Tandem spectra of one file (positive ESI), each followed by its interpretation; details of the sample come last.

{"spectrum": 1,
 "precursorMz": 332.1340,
 "ions": [[332.1338, 469, "precursor"], [314.1233, 357], [170.0813, 71, "C8H12NO3+"], [153.0741, 20], [152.0707, 646, "C8H10NO2+"], [136.0757, 130, "C8H10NO+"], [134.0601, 96, "C8H8NO+"], [124.0760, 171, "C7H10NO+"], [123.0680, 42], [109.0845, 28], [108.0812, 999, "C7H10N+"], [106.0655, 47, "C7H8N+"], [97.0289, 32], [85.0291, 68, "C4H5O2+"], [69.0343, 62, "C4H5O+"], [67.0550, 26], [61.0293, 24]]}
ID: [M+H]+ of C14H21NO8; a weak lead is Pyridoxine + O-Hex, Cc1ncc(COC2OC(CO)C(O)C(O)C2O)c(CO)c1O or something close to it. Likely class: Pyridines and derivatives. Confidence 0.68.
Candidates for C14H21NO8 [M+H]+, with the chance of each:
  Pyridoxine + O-Hex, Cc1ncc(COC2OC(CO)C(O)C(O)C2O)c(CO)c1O (24%)
  Cc1ncc(COCC2OC(O)C(O)C(O)C2O)c(CO)c1O (6%)
  Cc1ncc(COC2(CO)OC(CO)C(O)C2O)c(CO)c1O (4%)
  other (66%)

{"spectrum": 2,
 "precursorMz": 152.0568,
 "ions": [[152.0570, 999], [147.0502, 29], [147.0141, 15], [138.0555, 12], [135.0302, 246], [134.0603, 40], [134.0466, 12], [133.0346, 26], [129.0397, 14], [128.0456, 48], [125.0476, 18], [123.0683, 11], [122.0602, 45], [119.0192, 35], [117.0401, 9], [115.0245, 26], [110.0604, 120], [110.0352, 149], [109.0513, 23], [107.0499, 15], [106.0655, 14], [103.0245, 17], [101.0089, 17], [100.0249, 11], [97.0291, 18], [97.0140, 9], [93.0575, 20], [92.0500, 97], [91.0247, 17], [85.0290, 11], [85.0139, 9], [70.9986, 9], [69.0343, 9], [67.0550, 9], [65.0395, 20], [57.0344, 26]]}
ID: Ion formula C5H6N5O+; adduct and structure open.

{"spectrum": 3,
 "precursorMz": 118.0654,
 "ions": [[118.0655, 999, "precursor"], [115.0546, 37], [105.0452, 460], [104.0625, 54], [103.0546, 37], [96.0531, 42], [95.0497, 973], [91.0548, 589, "C7H7+ (HCN lost)"], [90.0471, 27], [81.0343, 75], [79.0547, 29], [77.0393, 146, "C6H5+ (C2H3N lost)"], [69.0552, 126], [69.0511, 40], [65.0393, 54, "C5H5+ (C3H3N lost)"], [55.0186, 52], [54.0426, 25], [53.0395, 880, "C4H5+ (C4H3N lost)"], [51.0238, 106, "C4H3+ (C4H5N lost)"]]}
ID: Tentative composition C8H8N+. Confidence 0.64.

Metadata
MS platform: Q Exactive Orbitrap
